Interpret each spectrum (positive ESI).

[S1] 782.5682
s (>50%): 723.5312 [C40H77NaO7P+ (C2H5NO lost)]. m (10-50%): 599.5412 [C40H71O3+] / 724.2304. w (<10%): 577.5774.
A weak lead: PC 34:1, C42H82NO8P, [M+Na]+. Estimated probability 0.67. Retention 20.5 min.

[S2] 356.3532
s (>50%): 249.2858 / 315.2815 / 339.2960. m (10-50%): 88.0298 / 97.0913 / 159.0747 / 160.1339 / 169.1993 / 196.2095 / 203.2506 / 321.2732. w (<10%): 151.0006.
The ion is C22H46NO2+. Much of the strong signal is not assigned to this ion. Retention 20.5 min.

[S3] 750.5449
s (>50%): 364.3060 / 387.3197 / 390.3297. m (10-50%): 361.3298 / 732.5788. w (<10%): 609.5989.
Ion formula probably C43H77NO7P+. Retention 20.5 min.

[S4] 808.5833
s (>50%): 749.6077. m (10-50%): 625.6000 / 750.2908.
The ion is C44H84NNaO8P+. A better scan would help confirm this. Retention 20.7 min.

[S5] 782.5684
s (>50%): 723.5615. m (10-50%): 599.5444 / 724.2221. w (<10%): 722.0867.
Ion formula probably C42H82NNaO8P+. Retention 20.9 min.

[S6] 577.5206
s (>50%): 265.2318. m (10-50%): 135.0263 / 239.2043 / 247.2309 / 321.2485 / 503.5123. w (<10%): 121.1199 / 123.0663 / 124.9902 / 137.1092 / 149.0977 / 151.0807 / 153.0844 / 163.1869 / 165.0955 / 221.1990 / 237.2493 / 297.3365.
Ion formula probably C37H69O4+. A better scan would help confirm this. Much of the strong signal is not assigned to this ion. Retention 21.0 min.

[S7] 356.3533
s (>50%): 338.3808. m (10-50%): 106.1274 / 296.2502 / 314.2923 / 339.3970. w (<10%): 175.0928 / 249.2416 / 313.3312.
Ion formula probably C22H46NO2+. Much of the strong signal is not assigned to this ion. Retention 21.0 min.

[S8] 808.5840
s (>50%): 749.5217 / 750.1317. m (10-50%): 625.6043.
Ion formula probably C44H84NNaO8P+. Much of the strong signal is not assigned to this ion. Retention 21.1 min.

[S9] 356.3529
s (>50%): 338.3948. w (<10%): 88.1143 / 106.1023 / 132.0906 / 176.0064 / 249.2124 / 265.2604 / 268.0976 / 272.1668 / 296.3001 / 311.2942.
The ion is C22H46NO2+. Much of the strong signal is not assigned to this ion. Retention 21.2 min.

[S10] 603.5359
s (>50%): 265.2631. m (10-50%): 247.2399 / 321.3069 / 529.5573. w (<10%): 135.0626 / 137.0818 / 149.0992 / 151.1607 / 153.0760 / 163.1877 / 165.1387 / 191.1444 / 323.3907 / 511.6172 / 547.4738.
Ion formula probably C39H71O4+. Much of the strong signal is not assigned to this ion. Retention 21.3 min.

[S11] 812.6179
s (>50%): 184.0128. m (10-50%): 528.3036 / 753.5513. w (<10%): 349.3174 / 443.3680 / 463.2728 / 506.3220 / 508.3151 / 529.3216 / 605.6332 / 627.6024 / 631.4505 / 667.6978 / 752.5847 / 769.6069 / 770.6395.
Ion formula probably C46H87NO8P+. Estimated probability 0.58. Retention 21.3 min.

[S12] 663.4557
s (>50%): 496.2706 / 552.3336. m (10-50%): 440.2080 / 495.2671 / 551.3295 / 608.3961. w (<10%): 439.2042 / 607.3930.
Likely Tris(2,4-di-tert-butylphenyl)phosphate, CC(C)(C)c1ccc(OP(=O)(Oc2ccc(C(C)(C)C)cc2C(C)(C)C)Oc2ccc(C(C)(C)C)cc2C(C)(C)C)c(C(C)(C)C)c1 (C42H63O4P, [M+H]+). Retention 21.3 min.

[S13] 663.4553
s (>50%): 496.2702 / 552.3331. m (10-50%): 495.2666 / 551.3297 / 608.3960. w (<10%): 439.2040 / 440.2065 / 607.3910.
Likely Tris(2,4-di-tert-butylphenyl)phosphate, CC(C)(C)c1ccc(OP(=O)(Oc2ccc(C(C)(C)C)cc2C(C)(C)C)Oc2ccc(C(C)(C)C)cc2C(C)(C)C)c(C(C)(C)C)c1 (C42H63O4P, [M+H]+). Retention 21.4 min.

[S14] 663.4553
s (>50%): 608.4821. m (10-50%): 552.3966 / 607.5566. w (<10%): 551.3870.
The ion is C42H64O4P+. A better scan would help confirm this. Retention 21.4 min.

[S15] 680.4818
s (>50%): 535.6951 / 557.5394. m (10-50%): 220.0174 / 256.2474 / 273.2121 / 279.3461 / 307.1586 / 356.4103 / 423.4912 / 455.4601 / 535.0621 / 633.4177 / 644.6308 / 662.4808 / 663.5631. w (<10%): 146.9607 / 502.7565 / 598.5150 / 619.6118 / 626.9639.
The ion is C42H67NO4P+. Another ion of the same compound would help confirm this. Much of the strong signal is not assigned to this ion. Retention 21.4 min.

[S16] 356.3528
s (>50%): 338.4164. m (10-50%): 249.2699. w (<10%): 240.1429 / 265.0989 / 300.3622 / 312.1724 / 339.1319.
The ion is C22H46NO2+. Much of the strong signal is not assigned to this ion. Retention 21.6 min.

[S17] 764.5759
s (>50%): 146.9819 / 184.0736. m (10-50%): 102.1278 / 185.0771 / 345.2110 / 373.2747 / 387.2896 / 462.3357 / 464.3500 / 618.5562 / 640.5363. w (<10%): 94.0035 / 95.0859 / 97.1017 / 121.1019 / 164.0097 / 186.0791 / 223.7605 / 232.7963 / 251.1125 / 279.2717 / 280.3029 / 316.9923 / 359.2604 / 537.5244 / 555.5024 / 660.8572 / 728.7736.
By mass alone: 121.1019 C9H13+, 102.1278 C6H16N+, 95.0859 C7H11+. Retention 21.6 min.

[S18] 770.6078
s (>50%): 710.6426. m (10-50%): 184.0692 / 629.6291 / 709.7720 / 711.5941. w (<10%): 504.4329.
Ion formula probably C44H85NO7P+. A better scan would help confirm this. Much of the strong signal is not assigned to this ion. Retention 21.7 min.

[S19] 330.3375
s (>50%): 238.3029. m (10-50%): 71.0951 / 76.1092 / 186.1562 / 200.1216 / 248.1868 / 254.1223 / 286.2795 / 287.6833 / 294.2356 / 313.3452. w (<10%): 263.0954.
Ion formula probably C20H44NO2+. Much of the strong signal is not assigned to this ion. Retention 21.7 min.

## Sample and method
Species: Homo sapiens
Mass spectrometer: LTQ Orbitrap Velos
Study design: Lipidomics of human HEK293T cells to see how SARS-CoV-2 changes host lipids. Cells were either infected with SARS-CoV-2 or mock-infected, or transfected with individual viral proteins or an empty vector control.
Material: cells
Strain: HEK293T
Treatment: viral protein orf8 plasmid
Time: 48 h
Title: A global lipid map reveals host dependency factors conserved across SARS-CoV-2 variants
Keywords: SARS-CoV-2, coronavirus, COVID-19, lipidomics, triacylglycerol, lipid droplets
